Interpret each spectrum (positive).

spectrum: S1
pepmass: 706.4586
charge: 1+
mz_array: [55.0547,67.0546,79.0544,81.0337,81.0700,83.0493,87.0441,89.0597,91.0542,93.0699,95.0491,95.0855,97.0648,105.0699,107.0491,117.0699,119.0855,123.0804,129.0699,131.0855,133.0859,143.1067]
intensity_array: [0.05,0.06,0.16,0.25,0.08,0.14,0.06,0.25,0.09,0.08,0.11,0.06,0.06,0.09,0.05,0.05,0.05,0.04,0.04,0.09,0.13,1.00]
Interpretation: C32H68NO15+; most likely C32H64O15 as [M+NH4]+. No structure assigned. RT = 279 s.
Candidates for C32H64O15 [M+NH4]+, with the chance of each: 0.12 CCCCCC(=O)OCCOCCOCCOCCOCCOCCOCCOCCOCCOCCOCCOCCOCCO (in silico); 0.88 other
Peaks: 55.0547 C4H7+; 67.0546 C5H7+; 79.0544 C6H7+; 81.0337 C5H5O+; 81.0700 C6H9+; 83.0493 C5H7O+; 87.0441 C4H7O2+; 89.0597 C4H9O2+; 91.0542 C7H7+; 93.0699 C7H9+; 95.0491 C6H7O+; 95.0855 C7H11+; 97.0648 C6H9O+; 105.0699 C8H9+; 107.0491 C7H7O+; 117.0699 C9H9+; 119.0855 C9H11+; 123.0804 C8H11O+; 129.0699 C10H9+; 143.1067 C8H15O2+

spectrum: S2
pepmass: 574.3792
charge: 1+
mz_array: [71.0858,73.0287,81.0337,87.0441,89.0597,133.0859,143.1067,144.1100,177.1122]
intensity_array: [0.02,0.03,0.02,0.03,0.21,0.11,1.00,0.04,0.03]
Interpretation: Likely CCCCCC(=O)OCCOCCOCCOCCOCCOCCOCCOCCOCCOCCO (C26H52O12, [M+NH4]+). Class: Fatty Acyls. RT = 274 s.
Candidates for C26H52O12 [M+NH4]+, with the chance of each: 0.72 CCCCCC(=O)OCCOCCOCCOCCOCCOCCOCCOCCOCCOCCO; 0.28 other
Peaks: 89.0597 C4H9O2+ (piece *CCOCCO); 143.1067 C8H15O2+ (piece *CCOC(=O)CCCCC)

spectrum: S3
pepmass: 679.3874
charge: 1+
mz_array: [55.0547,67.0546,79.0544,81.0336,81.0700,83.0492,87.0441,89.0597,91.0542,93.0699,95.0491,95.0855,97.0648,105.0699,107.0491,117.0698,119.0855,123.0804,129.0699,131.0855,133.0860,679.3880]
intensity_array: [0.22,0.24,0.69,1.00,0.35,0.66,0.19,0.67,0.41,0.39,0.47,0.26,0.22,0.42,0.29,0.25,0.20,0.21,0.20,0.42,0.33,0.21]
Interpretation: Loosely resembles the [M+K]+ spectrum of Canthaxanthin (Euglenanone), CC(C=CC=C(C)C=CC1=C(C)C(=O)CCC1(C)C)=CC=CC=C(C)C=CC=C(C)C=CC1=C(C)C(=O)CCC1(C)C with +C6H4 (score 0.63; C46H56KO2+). Tentative formulas, best first: C33H59O14+ 0.25. Small ions: 129.0699 C10H9+, 123.0804 C8H11O+, 119.0855 C9H11+, 117.0698 C9H9+, 107.0491 C7H7O+, 105.0699 C8H9+, 97.0648 C6H9O+, 95.0855 C7H11+, 95.0491 C6H7O+, 93.0699 C7H9+, 91.0542 C7H7+, 89.0597 C4H9O2+, 87.0441 C4H7O2+, 83.0492 C5H7O+, 81.0700 C6H9+, 81.0336 C5H5O+, 79.0544 C6H7+, 67.0546 C5H7+, 55.0547 C4H7+. RT = 262 s

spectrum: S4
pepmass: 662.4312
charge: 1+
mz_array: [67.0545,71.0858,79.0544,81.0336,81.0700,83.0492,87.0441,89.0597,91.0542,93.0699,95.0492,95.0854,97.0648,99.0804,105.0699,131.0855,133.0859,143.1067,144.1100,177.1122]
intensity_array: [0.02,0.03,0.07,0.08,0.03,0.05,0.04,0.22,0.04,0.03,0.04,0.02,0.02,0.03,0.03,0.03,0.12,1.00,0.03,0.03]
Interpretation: Likely CCCCCC(=O)OCCOCCOCCOCCOCCOCCOCCOCCOCCOCCOCCOCCO (C30H60O14, [M+NH4]+). Class: Fatty Acyls. RT = 277 s.
Candidates for C30H60O14 [M+NH4]+, with the chance of each: 0.71 CCCCCC(=O)OCCOCCOCCOCCOCCOCCOCCOCCOCCOCCOCCOCCO; 0.29 other
Peaks: 79.0544 C6H7+; 81.0336 C5H5O+; 83.0492 C5H7O+; 89.0597 C4H9O2+ (piece *CCOCCO); 91.0542 C7H7+; 143.1067 C8H15O2+ (piece *CCOC(=O)CCCCC)

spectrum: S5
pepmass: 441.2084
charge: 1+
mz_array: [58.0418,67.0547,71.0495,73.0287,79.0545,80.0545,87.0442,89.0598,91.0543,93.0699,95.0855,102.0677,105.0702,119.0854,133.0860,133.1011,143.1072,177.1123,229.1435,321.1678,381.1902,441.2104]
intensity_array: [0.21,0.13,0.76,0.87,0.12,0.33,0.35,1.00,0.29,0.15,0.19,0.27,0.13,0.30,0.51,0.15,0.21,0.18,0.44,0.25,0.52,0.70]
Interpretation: C20H34NaO9+; most likely C20H34O9 as [M+Na]+. No structure assigned. RT = 269 s.
Peaks: 67.0547 C5H7+; 71.0495 C4H7O+; 73.0287 C3H5O2+; 79.0545 C6H7+; 87.0442 C4H7O2+; 89.0598 C4H9O2+; 91.0543 C7H7+; 93.0699 C7H9+; 95.0855 C7H11+; 105.0702 C8H9+; 119.0854 C9H11+; 143.1072 C8H15O2+; 229.1435 C12H21O4+; 321.1678 C16H26NaO5+; 381.1902 C20H29O7+; 441.2104 C20H34NaO9+ (precursor)

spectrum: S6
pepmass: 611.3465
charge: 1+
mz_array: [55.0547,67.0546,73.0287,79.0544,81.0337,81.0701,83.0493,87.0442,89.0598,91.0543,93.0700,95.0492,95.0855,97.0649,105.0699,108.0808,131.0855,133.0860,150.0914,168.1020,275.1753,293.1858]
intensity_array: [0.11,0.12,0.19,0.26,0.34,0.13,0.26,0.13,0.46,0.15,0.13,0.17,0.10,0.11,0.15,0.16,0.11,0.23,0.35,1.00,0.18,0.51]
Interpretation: Small ions: 150.0914 C9H12NO+, 108.0808 C7H10N+, 105.0699 C8H9+, 97.0649 C6H9O+, 95.0855 C7H11+, 95.0492 C6H7O+, 93.0700 C7H9+, 91.0543 C7H7+, 89.0598 C4H9O2+, 87.0442 C4H7O2+, 83.0493 C5H7O+, 81.0701 C6H9+, 81.0337 C5H5O+, 79.0544 C6H7+, 73.0287 C3H5O2+, 67.0546 C5H7+, 55.0547 C4H7+. RT = 269 s

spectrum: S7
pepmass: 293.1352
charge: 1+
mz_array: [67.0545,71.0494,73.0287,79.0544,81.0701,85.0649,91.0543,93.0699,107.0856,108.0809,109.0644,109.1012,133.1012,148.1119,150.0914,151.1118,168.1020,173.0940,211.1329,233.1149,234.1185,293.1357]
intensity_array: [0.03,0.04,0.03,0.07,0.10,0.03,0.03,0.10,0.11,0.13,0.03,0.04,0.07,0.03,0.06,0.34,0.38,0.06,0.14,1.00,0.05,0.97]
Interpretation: Ion formula probably C14H22NaO5+. RT = 265 s.
Peaks: 71.0494 C4H7O+; 79.0544 C6H7+; 81.0701 C6H9+; 93.0699 C7H9+; 107.0856 C8H11+; 109.1012 C8H13+; 151.1118 C10H15O+; 173.0940 C10H14NaO+; 211.1329 C12H19O3+; 233.1149 C12H18NaO3+; 293.1357 C14H22NaO5+ (precursor)

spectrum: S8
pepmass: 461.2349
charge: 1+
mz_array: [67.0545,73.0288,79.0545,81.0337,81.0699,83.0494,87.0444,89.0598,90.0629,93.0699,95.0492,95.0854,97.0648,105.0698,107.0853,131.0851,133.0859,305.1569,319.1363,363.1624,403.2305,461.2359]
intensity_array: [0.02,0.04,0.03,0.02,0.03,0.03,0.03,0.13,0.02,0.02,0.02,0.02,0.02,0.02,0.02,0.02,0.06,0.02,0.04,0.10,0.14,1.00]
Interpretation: Ion formula probably C20H38NaO10+. RT = 269 s.
Candidates for C20H38O10 [M+Na]+, with the chance of each: 0.18 CCCCCC(=O)OCCOCCOCCOCCOCCOCCOCC(=O)O; 0.82 other
Peaks: 67.0545 C5H7+; 73.0288 C3H5O2+; 79.0545 C6H7+; 81.0337 C5H5O+; 81.0699 C6H9+; 83.0494 C5H7O+; 87.0444 C4H7O2+; 89.0598 C4H9O2+; 93.0699 C7H9+; 95.0492 C6H7O+; 95.0854 C7H11+; 97.0648 C6H9O+; 105.0698 C8H9+; 107.0853 C8H11+; 305.1569 C12H26NaO7+; 319.1363 C12H24NaO8+; 363.1624 C14H28NaO9+; 403.2305 C18H36NaO8+; 461.2359 C20H38NaO10+ (precursor)

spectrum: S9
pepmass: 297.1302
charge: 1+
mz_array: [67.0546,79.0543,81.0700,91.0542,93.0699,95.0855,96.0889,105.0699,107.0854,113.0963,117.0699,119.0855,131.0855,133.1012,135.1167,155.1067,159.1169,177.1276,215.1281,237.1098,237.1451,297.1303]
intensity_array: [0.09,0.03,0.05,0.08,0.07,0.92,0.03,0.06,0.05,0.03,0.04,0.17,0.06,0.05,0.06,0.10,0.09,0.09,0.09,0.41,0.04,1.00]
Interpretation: C13H22NaO6+; most likely C13H22O6 as [M+Na]+. No structure assigned. RT = 273 s.
Candidates for C13H22O6 [M+Na]+, with the chance of each: 0.05 (3,5-diacetyloxy-2,4-dimethylpentyl) acetate, CC(=O)OCC(C)C(OC(C)=O)C(C)COC(C)=O; 0.05 2,2-bis(acetyloxymethyl)pentyl acetate, CCCC(COC(C)=O)(COC(C)=O)COC(C)=O; 0.04 4,7-diacetyloxyheptyl acetate, CC(=O)OCCCC(CCCOC(C)=O)OC(C)=O; 0.86 other
Peaks: 67.0546 C5H7+; 81.0700 C6H9+; 91.0542 C7H7+; 93.0699 C7H9+; 95.0855 C7H11+; 105.0699 C8H9+; 107.0854 C8H11+; 117.0699 C9H9+; 119.0855 C9H11+; 135.1167 C10H15+; 155.1067 C9H15O2+; 159.1169 C12H15+; 177.1276 C12H17O+; 215.1281 C11H19O4+; 237.1098 C11H18NaO4+; 297.1303 C13H22NaO6+ (precursor)

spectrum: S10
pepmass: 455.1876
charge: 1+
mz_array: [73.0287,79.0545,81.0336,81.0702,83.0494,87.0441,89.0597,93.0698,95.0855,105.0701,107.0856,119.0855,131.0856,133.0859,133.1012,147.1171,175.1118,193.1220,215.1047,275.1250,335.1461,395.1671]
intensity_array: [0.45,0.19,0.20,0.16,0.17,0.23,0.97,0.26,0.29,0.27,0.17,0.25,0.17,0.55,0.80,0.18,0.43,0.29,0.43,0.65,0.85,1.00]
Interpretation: Tentative formulas, best first: C20H32NaO10+ 0.32. Losses from the precursor: C2H4O2 to 395.1671, C6H12O6 to 275.1250. Small ions: 147.1171 C11H15+, 119.0855 C9H11+, 107.0856 C8H11+, 105.0701 C8H9+, 95.0855 C7H11+, 93.0698 C7H9+, 89.0597 C4H9O2+, 87.0441 C4H7O2+, 83.0494 C5H7O+, 81.0702 C6H9+, 81.0336 C5H5O+, 79.0545 C6H7+, 73.0287 C3H5O2+. RT = 272 s

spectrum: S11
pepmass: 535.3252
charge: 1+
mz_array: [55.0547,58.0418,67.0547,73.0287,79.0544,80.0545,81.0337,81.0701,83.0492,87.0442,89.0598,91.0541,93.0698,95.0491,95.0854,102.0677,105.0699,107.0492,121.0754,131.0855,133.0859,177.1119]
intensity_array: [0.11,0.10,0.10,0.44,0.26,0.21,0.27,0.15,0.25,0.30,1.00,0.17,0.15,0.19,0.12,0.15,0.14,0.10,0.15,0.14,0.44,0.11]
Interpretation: Ion formula probably C30H47O8+. This scan alone may not settle the call. RT = 268 s.
Peaks: 55.0547 C4H7+; 67.0547 C5H7+; 73.0287 C3H5O2+; 79.0544 C6H7+; 81.0337 C5H5O+; 81.0701 C6H9+; 83.0492 C5H7O+; 87.0442 C4H7O2+; 91.0541 C7H7+; 93.0698 C7H9+; 95.0491 C6H7O+; 95.0854 C7H11+; 105.0699 C8H9+; 107.0492 C7H7O+

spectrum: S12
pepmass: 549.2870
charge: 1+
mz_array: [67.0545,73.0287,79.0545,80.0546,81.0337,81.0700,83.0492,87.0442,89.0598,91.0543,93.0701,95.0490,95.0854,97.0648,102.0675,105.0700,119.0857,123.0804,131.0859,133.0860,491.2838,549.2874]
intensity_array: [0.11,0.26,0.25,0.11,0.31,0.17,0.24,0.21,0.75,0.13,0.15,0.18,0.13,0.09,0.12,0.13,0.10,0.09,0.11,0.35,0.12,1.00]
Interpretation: Tentatively CCCCCC(=O)OCCOCCOCCOCCOCCOCCOCCOCCOCC(=O)O (C24H46O12, [M+Na]+). Another ion of the same compound would help confirm this. RT = 275 s.
Peaks: 67.0545 C5H7+; 73.0287 C3H5O2+; 79.0545 C6H7+; 81.0337 C5H5O+; 81.0700 C6H9+; 83.0492 C5H7O+; 87.0442 C4H7O2+; 89.0598 C4H9O2+; 91.0543 C7H7+; 93.0701 C7H9+; 95.0490 C6H7O+; 95.0854 C7H11+; 97.0648 C6H9O+; 105.0700 C8H9+; 119.0857 C9H11+; 123.0804 C8H11O+; 549.2874 C24H46NaO12+ (precursor)

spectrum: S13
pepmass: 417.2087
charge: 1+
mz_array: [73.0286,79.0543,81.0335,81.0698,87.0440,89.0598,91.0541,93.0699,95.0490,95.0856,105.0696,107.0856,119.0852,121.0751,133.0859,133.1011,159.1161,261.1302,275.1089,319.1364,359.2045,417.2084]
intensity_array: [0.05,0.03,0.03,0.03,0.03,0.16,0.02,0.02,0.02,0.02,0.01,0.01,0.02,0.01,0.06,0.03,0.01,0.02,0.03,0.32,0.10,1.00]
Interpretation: C18H34NaO9+; most likely C18H34O9 as [M+Na]+. No structure assigned. RT = 267 s.
Candidates for C18H34O9 [M+Na]+, with the chance of each: 0.10 CCCCCC(=O)OCCOCCOCCOCCOCCOCC(=O)O; 0.90 other
Peaks: 73.0286 C3H5O2+; 79.0543 C6H7+; 81.0335 C5H5O+; 81.0698 C6H9+; 87.0440 C4H7O2+; 89.0598 C4H9O2+; 91.0541 C7H7+; 93.0699 C7H9+; 95.0490 C6H7O+; 95.0856 C7H11+; 105.0696 C8H9+; 119.0852 C9H11+; 261.1302 C10H22NaO6+; 319.1364 C12H24NaO8+; 359.2045 C16H32NaO7+; 417.2084 C18H34NaO9+ (precursor)

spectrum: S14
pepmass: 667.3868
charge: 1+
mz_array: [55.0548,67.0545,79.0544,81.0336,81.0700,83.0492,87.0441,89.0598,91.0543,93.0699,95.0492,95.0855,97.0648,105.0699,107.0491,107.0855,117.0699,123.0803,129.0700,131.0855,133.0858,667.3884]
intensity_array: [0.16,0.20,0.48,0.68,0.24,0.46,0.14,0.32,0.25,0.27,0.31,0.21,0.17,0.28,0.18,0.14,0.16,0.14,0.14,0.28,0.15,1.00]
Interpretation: Tentatively CCCCCC(=O)OCCOCCOCCOCCOCCOCCOCCOCCOCCOCCOCCOCCO (C30H60O14, [M+Na]+). Another ion of the same compound would help confirm this. RT = 277 s.
Peaks: 55.0548 C4H7+; 67.0545 C5H7+; 79.0544 C6H7+; 81.0336 C5H5O+; 81.0700 C6H9+; 83.0492 C5H7O+; 87.0441 C4H7O2+; 89.0598 C4H9O2+; 91.0543 C7H7+; 93.0699 C7H9+; 95.0492 C6H7O+; 95.0855 C7H11+; 97.0648 C6H9O+; 105.0699 C8H9+; 107.0491 C7H7O+; 107.0855 C8H11+; 117.0699 C9H9+; 123.0803 C8H11O+; 129.0700 C10H9+; 667.3884 C30H60NaO14+ (precursor)

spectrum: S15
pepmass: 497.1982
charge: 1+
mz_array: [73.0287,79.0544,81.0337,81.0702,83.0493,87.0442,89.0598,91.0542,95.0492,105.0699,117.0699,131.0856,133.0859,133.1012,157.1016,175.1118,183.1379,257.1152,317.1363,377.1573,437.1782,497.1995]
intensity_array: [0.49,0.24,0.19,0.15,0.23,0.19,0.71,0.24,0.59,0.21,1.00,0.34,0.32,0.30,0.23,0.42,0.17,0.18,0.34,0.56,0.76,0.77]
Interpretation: C22H34NaO11+; most likely C22H34O11 as [M+Na]+. No structure assigned. RT = 268 s.
Peaks: 73.0287 C3H5O2+; 79.0544 C6H7+; 81.0337 C5H5O+; 81.0702 C6H9+; 83.0493 C5H7O+; 87.0442 C4H7O2+; 89.0598 C4H9O2+; 91.0542 C7H7+; 95.0492 C6H7O+; 105.0699 C8H9+; 117.0699 C9H9+; 157.1016 C12H13+; 175.1118 C12H15O+; 183.1379 C11H19O2+; 257.1152 C14H18NaO3+; 317.1363 C16H22NaO5+; 377.1573 C18H26NaO7+; 437.1782 C20H30NaO9+; 497.1995 C22H34NaO11+ (precursor)

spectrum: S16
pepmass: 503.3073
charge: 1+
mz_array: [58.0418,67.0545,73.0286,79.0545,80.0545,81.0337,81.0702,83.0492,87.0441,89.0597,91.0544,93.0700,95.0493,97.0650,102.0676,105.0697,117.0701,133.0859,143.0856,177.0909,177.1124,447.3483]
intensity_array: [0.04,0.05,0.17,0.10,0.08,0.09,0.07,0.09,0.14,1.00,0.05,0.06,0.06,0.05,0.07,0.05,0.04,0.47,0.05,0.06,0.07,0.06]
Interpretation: Tentatively undecaethylene glycol, OCCOCCOCCOCCOCCOCCOCCOCCOCCOCCOCCO (C22H46O12, [M+H]+). This scan alone may not settle the call. RT = 265 s.
Candidates for C22H46O12 [M+H]+, with the chance of each: 0.63 undecaethylene glycol, OCCOCCOCCOCCOCCOCCOCCOCCOCCOCCOCCO; 0.37 other
Peaks: 67.0545 C5H7+; 73.0286 C3H5O2+; 79.0545 C6H7+; 81.0337 C5H5O+; 81.0702 C6H9+; 83.0492 C5H7O+; 87.0441 C4H7O2+; 89.0597 C4H9O2+; 91.0544 C7H7+; 93.0700 C7H9+; 95.0493 C6H7O+; 97.0650 C6H9O+; 105.0697 C8H9+; 143.0856 C11H11+; 177.0909 C11H13O2+

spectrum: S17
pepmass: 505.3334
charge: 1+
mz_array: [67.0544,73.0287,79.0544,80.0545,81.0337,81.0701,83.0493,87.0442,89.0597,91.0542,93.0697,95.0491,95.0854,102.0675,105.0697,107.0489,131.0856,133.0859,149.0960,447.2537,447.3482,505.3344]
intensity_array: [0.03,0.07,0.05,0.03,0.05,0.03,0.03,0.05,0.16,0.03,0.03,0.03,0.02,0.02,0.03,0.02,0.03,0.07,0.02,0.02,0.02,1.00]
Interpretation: Likely PPG (8), CC(O)COC(C)COC(C)COC(C)COC(C)COC(C)COC(C)COC(C)CO (C24H50O9, [M+Na]+). Class: Organooxygen compounds. Another ion of the same compound would help confirm this. RT = 274 s.
Peaks: 67.0544 C5H7+; 73.0287 C3H5O2+; 79.0544 C6H7+; 81.0337 C5H5O+; 81.0701 C6H9+; 83.0493 C5H7O+; 87.0442 C4H7O2+; 89.0597 C4H9O2+ (piece *COC(C)CO); 91.0542 C7H7+; 93.0697 C7H9+; 95.0491 C6H7O+; 95.0854 C7H11+; 105.0697 C8H9+; 107.0489 C7H7O+; 149.0960 C10H13O+; 505.3344 C24H50NaO9+ (precursor)

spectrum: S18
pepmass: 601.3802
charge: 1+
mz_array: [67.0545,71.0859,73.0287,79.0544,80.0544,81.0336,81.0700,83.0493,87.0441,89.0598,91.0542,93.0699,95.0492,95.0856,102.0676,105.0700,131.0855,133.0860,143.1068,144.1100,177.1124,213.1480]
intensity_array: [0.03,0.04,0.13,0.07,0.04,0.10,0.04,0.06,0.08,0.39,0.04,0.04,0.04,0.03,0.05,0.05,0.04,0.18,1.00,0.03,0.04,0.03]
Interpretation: Ion formula probably C28H57O13+. RT = 276 s.
Peaks: 71.0859 C5H11+; 73.0287 C3H5O2+; 79.0544 C6H7+; 81.0336 C5H5O+; 83.0493 C5H7O+; 87.0441 C4H7O2+; 89.0598 C4H9O2+; 95.0492 C6H7O+; 105.0700 C8H9+; 143.1068 C8H15O2+

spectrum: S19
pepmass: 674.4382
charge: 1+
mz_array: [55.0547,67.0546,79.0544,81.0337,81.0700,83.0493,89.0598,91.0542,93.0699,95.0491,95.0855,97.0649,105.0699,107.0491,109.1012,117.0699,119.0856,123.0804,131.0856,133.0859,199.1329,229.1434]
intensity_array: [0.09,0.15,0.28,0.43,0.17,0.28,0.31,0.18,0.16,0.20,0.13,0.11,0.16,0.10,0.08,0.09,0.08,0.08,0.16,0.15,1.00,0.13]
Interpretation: Tentative formulas, best first: C35H65NO9P+ 0.62. Assuming C35H65NO9P+: main product ions: 229.1434 C12H21O4+, 199.1329 C11H19O3+, 123.0804 C8H11O+, 119.0856 C9H11+, 117.0699 C9H9+, 109.1012 C8H13+, 107.0491 C7H7O+, 105.0699 C8H9+, 97.0649 C6H9O+, 95.0855 C7H11+, 95.0491 C6H7O+, 93.0699 C7H9+, 91.0542 C7H7+, 83.0493 C5H7O+, 81.0700 C6H9+, 81.0337 C5H5O+, 79.0544 C6H7+, 67.0546 C5H7+, 55.0547 C4H7+. RT = 264 s

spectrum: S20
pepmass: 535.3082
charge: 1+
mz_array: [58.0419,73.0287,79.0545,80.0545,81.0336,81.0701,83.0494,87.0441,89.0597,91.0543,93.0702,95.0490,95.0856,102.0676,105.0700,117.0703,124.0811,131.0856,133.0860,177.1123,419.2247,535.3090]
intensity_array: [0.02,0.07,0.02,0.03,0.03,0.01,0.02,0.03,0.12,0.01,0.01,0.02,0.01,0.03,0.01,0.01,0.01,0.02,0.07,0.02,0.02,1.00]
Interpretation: C24H48NaO11+; most likely C24H48O11 as [M+Na]+. No structure assigned. Another ion of the same compound would help confirm this. RT = 271 s.
Peaks: 73.0287 C3H5O2+; 79.0545 C6H7+; 81.0336 C5H5O+; 81.0701 C6H9+; 83.0494 C5H7O+; 87.0441 C4H7O2+; 89.0597 C4H9O2+; 91.0543 C7H7+; 93.0702 C7H9+; 95.0490 C6H7O+; 95.0856 C7H11+; 105.0700 C8H9+; 117.0703 C9H9+; 419.2247 C18H36NaO9+; 535.3090 C24H48NaO11+ (precursor)

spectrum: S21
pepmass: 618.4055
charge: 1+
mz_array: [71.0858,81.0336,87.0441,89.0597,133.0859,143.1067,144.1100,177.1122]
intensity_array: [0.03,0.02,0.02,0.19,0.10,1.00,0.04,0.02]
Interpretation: Likely CCCCCC(=O)OCCOCCOCCOCCOCCOCCOCCOCCOCCOCCOCCO (C28H56O13, [M+NH4]+). RT = 275 s.
Candidates for C28H56O13 [M+NH4]+, with the chance of each: 0.72 CCCCCC(=O)OCCOCCOCCOCCOCCOCCOCCOCCOCCOCCOCCO; 0.03 CCC(C)(C)C(=O)OCCOCCOCCOCCOCCOCCOCCOCCOCCOCCOCCO; 0.25 other
Peaks: 89.0597 C4H9O2+ (piece *CCOCCO); 143.1067 C8H15O2+ (piece *CCOC(=O)CCCCC)

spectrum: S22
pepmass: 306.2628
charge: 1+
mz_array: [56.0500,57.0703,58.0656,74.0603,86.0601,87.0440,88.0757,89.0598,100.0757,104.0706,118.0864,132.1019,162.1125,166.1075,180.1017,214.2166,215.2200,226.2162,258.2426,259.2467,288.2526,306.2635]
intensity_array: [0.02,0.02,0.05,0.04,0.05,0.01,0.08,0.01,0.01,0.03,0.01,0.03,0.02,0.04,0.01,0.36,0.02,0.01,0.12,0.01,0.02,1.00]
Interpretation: Ion formula probably C16H36NO4+. RT = 267 s.
Candidates for C16H35NO4 [M+H]+, with the chance of each: 0.09 3-[decyl(2,3-dihydroxypropyl)amino]propane-1,2-diol, CCCCCCCCCCN(CC(O)CO)CC(O)CO; 0.06 CCCCCCCCCC[N+]([O-])(CCO)CCOCCO (in silico); 0.85 other
Peaks: 56.0500 C3H6N+; 57.0703 C4H9+; 58.0656 C3H8N+; 74.0603 C3H8NO+; 86.0601 C4H8NO+; 88.0757 C4H10NO+; 104.0706 C4H10NO2+; 132.1019 C6H14NO2+; 162.1125 C7H16NO3+; 166.1075 C6H16NO4+; 214.2166 C13H28NO+; 258.2426 C15H32NO2+; 288.2526 C16H34NO3+; 306.2635 C16H36NO4+ (precursor)

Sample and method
Species: Homo sapiens
Instrument: Q Exactive
Preparation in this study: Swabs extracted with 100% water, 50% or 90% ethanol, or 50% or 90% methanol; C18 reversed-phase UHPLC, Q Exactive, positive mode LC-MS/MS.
Swab type: S1
Method: C18 RP-UHPLC Q Exactive positive
Material: feces
Extract: 90% methanol
Title: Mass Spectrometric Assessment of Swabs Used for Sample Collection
Keywords: Swab, metabolomics, GNPS, feces
